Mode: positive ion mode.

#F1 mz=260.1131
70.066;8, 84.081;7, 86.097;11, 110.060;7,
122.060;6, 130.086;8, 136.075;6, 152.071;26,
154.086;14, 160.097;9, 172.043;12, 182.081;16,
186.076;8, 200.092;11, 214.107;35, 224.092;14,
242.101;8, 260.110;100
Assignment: Neutral losses: 2 H2O to 224.092, CH2O2 to 214.107, C2H4O2 to 200.092, C6H8O6 to 84.081. Low-mass fragments fit 122.060 C7H8NO+, 110.060 C6H8NO+, 86.097 C5H12N+, 84.081 C5H10N+, 70.066 C4H8N+. Often a marker: 86.097 (leucine or isoleucine immonium), 84.081 (lysine or pipecolate immonium), 70.066 (proline immonium); isomers are possible. No formula scored well. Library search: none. Retention time: 2.4 min.

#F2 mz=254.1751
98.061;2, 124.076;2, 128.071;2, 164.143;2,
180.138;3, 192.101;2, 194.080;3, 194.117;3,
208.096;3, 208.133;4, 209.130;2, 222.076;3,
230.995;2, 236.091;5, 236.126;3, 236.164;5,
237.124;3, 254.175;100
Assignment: Ion formula probably C14H24NO3+. Retention time: 3.3 min.

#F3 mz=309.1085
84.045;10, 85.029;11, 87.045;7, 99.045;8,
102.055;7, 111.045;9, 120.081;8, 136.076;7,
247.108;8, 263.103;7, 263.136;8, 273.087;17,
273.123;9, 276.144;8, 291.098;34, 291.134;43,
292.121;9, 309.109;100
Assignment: Likely formula C14H16N2O6 ([M+H]+, ion C14H17N2O6+). Retention time: 2.2 min.
Fragment ions: m/z 309.109 C14H17N2O6+ (precursor); m/z 291.098 C14H15N2O5+; m/z 273.087 C14H13N2O4+; m/z 263.103 C13H15N2O4+; m/z 247.108 C13H15N2O3+; m/z 136.076 C8H10NO+; m/z 120.081 C8H10N+; m/z 111.045 C6H7O2+; m/z 102.055 C4H8NO2+; m/z 99.045 C5H7O2+; m/z 87.045 C4H7O2+; m/z 85.029 C4H5O2+; m/z 84.045 C4H6NO+
Ranked candidates for C14H16N2O6 [M+H]+: 31% Indicaxanthin, O=C([O-])C1=CC(=CC=[N+]2CCCC2C(=O)O)CC(C(=O)O)N1; 69% none of these

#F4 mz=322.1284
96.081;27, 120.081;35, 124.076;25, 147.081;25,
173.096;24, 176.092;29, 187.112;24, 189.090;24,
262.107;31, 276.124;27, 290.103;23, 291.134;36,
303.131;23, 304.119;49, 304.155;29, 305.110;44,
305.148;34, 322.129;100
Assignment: Ion formula probably C16H20NO6+. Retention time: 4.5 min.
Fragment ions: m/z 322.129 C16H20NO6+ (precursor); m/z 304.119 C16H18NO5+; m/z 290.103 C15H16NO5+; m/z 276.124 C15H18NO4+; m/z 187.112 C13H15O+; m/z 176.092 C7H14NO4+; m/z 173.096 C12H13O+; m/z 147.081 C10H11O+; m/z 124.076 C7H10NO+; m/z 120.081 C8H10N+; m/z 96.081 C6H10N+

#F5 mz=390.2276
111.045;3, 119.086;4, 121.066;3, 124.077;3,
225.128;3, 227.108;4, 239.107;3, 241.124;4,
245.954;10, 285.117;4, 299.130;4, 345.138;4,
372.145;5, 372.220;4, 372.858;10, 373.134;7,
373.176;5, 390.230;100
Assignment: Ion formula probably C22H32NO5+. Retention time: 4.8 min.
Fragment ions: m/z 390.230 C22H32NO5+ (precursor); m/z 372.220 C22H30NO4+; m/z 241.124 C16H17O2+; m/z 227.108 C15H15O2+; m/z 225.128 C16H17O+; m/z 121.066 C8H9O+; m/z 119.086 C9H11+; m/z 111.045 C6H7O2+

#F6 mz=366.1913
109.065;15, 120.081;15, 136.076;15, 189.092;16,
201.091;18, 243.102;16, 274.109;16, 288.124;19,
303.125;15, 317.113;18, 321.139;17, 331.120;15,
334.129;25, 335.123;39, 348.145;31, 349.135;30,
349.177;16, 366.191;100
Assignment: Ion formula C19H28NO6+; adduct and structure open. Retention time: 4.6 min.

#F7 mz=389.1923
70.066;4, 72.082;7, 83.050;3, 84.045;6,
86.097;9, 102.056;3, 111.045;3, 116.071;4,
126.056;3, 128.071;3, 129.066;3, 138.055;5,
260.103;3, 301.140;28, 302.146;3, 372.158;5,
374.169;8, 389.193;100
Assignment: Low-mass fragments fit 138.055 C7H8NO2+, 129.066 C5H9N2O2+, 128.071 C6H10NO2+, 126.056 C6H8NO2+, 116.071 C5H10NO2+, 111.045 C6H7O2+, 102.056 C4H8NO2+, 86.097 C5H12N+, 84.045 C4H6NO+. Often a marker: 86.097 (leucine or isoleucine immonium), 84.045 (glutamate or glutamine fragment); isomers are possible. Ranked ion formulas (unconfirmed): C17H29N2O8+ 0.42. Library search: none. Retention time: 2.8 min.

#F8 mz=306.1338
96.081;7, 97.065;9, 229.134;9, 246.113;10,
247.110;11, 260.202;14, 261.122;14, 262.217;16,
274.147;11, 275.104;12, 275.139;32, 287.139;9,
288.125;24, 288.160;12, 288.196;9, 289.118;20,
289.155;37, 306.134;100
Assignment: Neutral losses: H2O to 288.125, C2H4O2 to 246.113. Low-mass fragments fit 97.065 C6H9O+, 96.081 C6H10N+. No formula scored well. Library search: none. Retention time: 4.0 min.

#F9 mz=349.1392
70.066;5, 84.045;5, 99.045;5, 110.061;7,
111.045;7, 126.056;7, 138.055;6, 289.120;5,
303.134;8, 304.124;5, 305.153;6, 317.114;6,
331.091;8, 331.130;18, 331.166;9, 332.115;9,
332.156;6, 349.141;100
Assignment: Ion formula probably C17H21N2O6+. A better scan would help confirm this. Retention time: 3.0 min.
Fragment ions: m/z 349.141 C17H21N2O6+ (precursor); m/z 332.115 C17H18NO6+; m/z 331.130 C17H19N2O5+; m/z 317.114 C16H17N2O5+; m/z 303.134 C16H19N2O4+; m/z 289.120 C15H17N2O4+; m/z 138.055 C7H8NO2+; m/z 126.056 C6H8NO2+; m/z 111.045 C6H7O2+; m/z 110.061 C6H8NO+; m/z 99.045 C5H7O2+; m/z 84.045 C4H6NO+; m/z 70.066 C4H8N+

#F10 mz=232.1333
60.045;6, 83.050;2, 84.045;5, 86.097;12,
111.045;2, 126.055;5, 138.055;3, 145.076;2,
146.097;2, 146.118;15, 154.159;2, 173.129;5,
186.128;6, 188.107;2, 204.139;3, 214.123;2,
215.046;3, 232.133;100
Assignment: Ion formula C14H18NO2+; adduct and structure open. Retention time: 3.4 min.
Fragment ions: m/z 232.133 C14H18NO2+ (precursor); m/z 214.123 C14H16NO+; m/z 204.139 C13H18NO+; m/z 188.107 C12H14NO+; m/z 186.128 C13H16N+; m/z 146.097 C10H12N+; m/z 138.055 C7H8NO2+; m/z 126.055 C6H8NO2+; m/z 111.045 C6H7O2+; m/z 86.097 C5H12N+; m/z 84.045 C4H6NO+; m/z 83.050 C5H7O+; m/z 60.045 C2H6NO+

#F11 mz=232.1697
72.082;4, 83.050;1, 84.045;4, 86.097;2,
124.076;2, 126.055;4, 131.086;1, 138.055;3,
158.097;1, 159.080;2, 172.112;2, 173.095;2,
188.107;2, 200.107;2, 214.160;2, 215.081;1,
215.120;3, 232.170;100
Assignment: Ion formula C15H22NO+; adduct and structure open. Retention time: 3.5 min.

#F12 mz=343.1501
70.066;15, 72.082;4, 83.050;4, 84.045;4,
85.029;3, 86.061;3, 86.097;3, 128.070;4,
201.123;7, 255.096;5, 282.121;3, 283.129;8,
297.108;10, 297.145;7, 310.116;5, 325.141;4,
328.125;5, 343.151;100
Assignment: Likely formula C15H22N2O7 ([M+H]+, ion C15H23N2O7+). Retention time: 2.3 min.
Fragment ions: m/z 343.151 C15H23N2O7+ (precursor); m/z 325.141 C15H21N2O6+; m/z 310.116 C14H18N2O6+•; m/z 297.145 C14H21N2O5+; m/z 282.121 C13H18N2O5+•; m/z 128.070 C6H10NO2+; m/z 86.097 C5H12N+; m/z 86.061 C4H8NO+; m/z 85.029 C4H5O2+; m/z 84.045 C4H6NO+; m/z 83.050 C5H7O+; m/z 72.082 C4H10N+; m/z 70.066 C4H8N+

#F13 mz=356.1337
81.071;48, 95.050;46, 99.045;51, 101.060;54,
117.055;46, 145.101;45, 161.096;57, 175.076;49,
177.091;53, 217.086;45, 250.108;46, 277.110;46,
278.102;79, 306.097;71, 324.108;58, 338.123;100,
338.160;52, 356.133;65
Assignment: Ion formula probably C16H22NO8+. Another ion of the same compound would help confirm this. Retention time: 4.6 min.
Fragment ions: m/z 356.133 C16H22NO8+ (precursor); m/z 306.097 C15H16NO6+; m/z 250.108 C13H16NO4+; m/z 217.086 C13H13O3+; m/z 177.091 C11H13O2+; m/z 175.076 C11H11O2+; m/z 161.096 C11H13O+; m/z 145.101 C11H13+; m/z 117.055 C5H9O3+; m/z 101.060 C5H9O2+; m/z 99.045 C5H7O2+; m/z 95.050 C6H7O+; m/z 81.071 C6H9+

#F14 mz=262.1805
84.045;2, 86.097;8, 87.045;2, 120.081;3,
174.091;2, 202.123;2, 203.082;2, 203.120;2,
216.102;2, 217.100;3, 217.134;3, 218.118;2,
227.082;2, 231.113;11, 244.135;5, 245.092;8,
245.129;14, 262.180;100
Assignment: Ion formula probably C16H24NO2+. Retention time: 3.2 min.

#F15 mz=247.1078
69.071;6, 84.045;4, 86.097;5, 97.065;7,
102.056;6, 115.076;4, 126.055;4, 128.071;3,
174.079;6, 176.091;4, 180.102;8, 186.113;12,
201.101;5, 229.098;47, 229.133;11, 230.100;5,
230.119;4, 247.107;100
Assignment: Neutral losses: H2O to 229.098. Ranked ion formulas (unconfirmed): C13H15N2O3+ 0.96. If right, neutral C13H14N2O3, [M+H]+. Under C13H15N2O3+: peaks explained: 229.098 C13H13N2O2+, 180.102 C10H14NO2+, 128.071 C6H10NO2+, 126.055 C6H8NO2+, 115.076 C6H11O2+, 102.056 C4H8NO2+, 97.065 C6H9O+, 84.045 C4H6NO+, 69.071 C5H9+. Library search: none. Retention time: 3.0 min.

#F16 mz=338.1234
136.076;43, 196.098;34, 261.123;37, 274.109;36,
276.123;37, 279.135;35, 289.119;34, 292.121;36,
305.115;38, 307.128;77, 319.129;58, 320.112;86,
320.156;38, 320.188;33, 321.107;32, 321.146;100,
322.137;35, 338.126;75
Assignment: Neutral losses: CH2O2 + H2O to 274.109. No formula scored well. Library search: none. Retention time: 3.7 min.

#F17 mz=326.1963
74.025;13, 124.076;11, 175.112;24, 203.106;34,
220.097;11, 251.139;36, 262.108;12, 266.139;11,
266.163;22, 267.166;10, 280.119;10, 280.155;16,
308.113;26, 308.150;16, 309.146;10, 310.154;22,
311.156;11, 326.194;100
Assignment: Neutral losses: C2H6O to 280.155. Low-mass fragments fit 124.076 C7H10NO+. No formula scored well. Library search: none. Retention time: 3.8 min.

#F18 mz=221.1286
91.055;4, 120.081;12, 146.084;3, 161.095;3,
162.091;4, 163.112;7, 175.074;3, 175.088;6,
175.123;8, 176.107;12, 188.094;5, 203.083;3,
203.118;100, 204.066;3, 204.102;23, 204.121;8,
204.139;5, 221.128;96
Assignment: Likely formula C12H16N2O2 ([M+H]+, ion C12H17N2O2+). Retention time: 3.4 min.
Fragment ions: m/z 221.128 C12H17N2O2+ (precursor); m/z 204.102 C12H14NO2+; m/z 203.118 C12H15N2O+; m/z 176.107 C11H14NO+; m/z 175.123 C11H15N2+; m/z 175.088 C10H11N2O+; m/z 163.112 C11H15O+; m/z 120.081 C8H10N+

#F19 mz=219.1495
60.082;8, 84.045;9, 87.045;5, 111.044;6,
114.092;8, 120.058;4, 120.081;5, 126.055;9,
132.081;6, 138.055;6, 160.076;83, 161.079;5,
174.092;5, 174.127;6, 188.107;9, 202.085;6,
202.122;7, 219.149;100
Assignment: Likely formula C13H18N2O ([M+H]+, ion C13H19N2O+). Retention time: 2.9 min.
Fragment ions: m/z 219.149 C13H19N2O+ (precursor); m/z 202.122 C13H16NO+; m/z 188.107 C12H14NO+; m/z 174.092 C11H12NO+; m/z 160.076 C10H10NO+; m/z 132.081 C9H10N+; m/z 120.081 C8H10N+; m/z 114.092 C6H12NO+; m/z 84.045 C4H6NO+; m/z 60.082 C3H10N+

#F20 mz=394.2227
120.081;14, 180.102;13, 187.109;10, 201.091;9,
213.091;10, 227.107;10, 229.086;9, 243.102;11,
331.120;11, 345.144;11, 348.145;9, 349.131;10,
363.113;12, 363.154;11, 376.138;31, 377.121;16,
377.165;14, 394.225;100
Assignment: Ion formula C21H32NO6+; adduct and structure open. Retention time: 4.9 min.

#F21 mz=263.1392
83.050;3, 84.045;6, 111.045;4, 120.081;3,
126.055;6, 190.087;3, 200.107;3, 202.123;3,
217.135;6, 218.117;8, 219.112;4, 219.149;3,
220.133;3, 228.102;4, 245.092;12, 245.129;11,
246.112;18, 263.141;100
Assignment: Ion formula C14H19N2O3+; adduct and structure open. Retention time: 2.7 min.
Fragment ions: m/z 263.141 C14H19N2O3+ (precursor); m/z 245.129 C14H17N2O2+; m/z 228.102 C14H14NO2+; m/z 220.133 C13H18NO2+; m/z 219.149 C13H19N2O+; m/z 218.117 C13H16NO2+; m/z 217.135 C13H17N2O+; m/z 202.123 C13H16NO+; m/z 200.107 C13H14NO+; m/z 190.087 C11H12NO2+; m/z 126.055 C6H8NO2+; m/z 120.081 C8H10N+; m/z 111.045 C6H7O2+; m/z 84.045 C4H6NO+; m/z 83.050 C5H7O+

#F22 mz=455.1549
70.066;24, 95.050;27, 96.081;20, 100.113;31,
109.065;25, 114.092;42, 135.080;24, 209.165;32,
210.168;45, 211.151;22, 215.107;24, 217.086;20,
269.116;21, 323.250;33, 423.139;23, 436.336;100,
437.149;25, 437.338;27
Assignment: Low-mass fragments fit 114.092 C6H12NO+, 109.065 C7H9O+, 100.113 C6H14N+, 96.081 C6H10N+, 95.050 C6H7O+, 70.066 C4H8N+. Often a marker: 70.066 (proline immonium); isomers are possible. No formula scored well. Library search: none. Retention time: 4.7 min.

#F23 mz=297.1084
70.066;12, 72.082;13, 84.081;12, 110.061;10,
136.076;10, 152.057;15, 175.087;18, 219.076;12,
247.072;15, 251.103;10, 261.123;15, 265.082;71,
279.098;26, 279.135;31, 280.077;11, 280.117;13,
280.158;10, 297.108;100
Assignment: Likely formula C13H16N2O6 ([M+H]+, ion C13H17N2O6+). Retention time: 2.4 min.
Fragment ions: m/z 297.108 C13H17N2O6+ (precursor); m/z 279.098 C13H15N2O5+; m/z 265.082 C12H13N2O5+; m/z 251.103 C12H15N2O4+; m/z 247.072 C12H11N2O4+; m/z 219.076 C11H11N2O3+; m/z 175.087 C10H11N2O+; m/z 152.057 C4H10NO5+; m/z 136.076 C8H10NO+; m/z 110.061 C6H8NO+; m/z 84.081 C5H10N+; m/z 72.082 C4H10N+; m/z 70.066 C4H8N+

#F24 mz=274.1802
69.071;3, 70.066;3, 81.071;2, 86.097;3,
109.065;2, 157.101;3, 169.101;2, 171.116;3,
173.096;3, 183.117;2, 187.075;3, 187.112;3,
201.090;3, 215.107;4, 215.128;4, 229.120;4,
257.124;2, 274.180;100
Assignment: Ion formula probably C17H24NO2+. Retention time: 4.7 min.
Fragment ions: m/z 274.180 C17H24NO2+ (precursor); m/z 215.107 C14H15O2+; m/z 187.112 C13H15O+; m/z 183.117 C14H15+; m/z 173.096 C12H13O+; m/z 171.116 C13H15+; m/z 169.101 C13H13+; m/z 157.101 C12H13+; m/z 109.065 C7H9O+; m/z 86.097 C5H12N+; m/z 81.071 C6H9+; m/z 70.066 C4H8N+; m/z 69.071 C5H9+

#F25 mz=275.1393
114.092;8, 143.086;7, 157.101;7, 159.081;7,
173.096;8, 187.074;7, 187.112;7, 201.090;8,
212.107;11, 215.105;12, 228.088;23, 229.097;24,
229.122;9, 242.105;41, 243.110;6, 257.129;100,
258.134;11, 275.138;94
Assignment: Likely formula C15H18N2O3 ([M+H]+, ion C15H19N2O3+). Retention time: 4.8 min.
Fragment ions: m/z 275.138 C15H19N2O3+ (precursor); m/z 257.129 C15H17N2O2+; m/z 242.105 C14H14N2O2+•; m/z 229.097 C13H13N2O2+; m/z 187.112 C13H15O+; m/z 173.096 C12H13O+; m/z 159.081 C11H11O+; m/z 157.101 C12H13+; m/z 143.086 C11H11+; m/z 114.092 C6H12NO+

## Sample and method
Listed for the study as a whole: Synechococcus, environmental samples
MS platform: Q Exactive
Method: Neg mode, MS1
Material: marine DOM
Dataset: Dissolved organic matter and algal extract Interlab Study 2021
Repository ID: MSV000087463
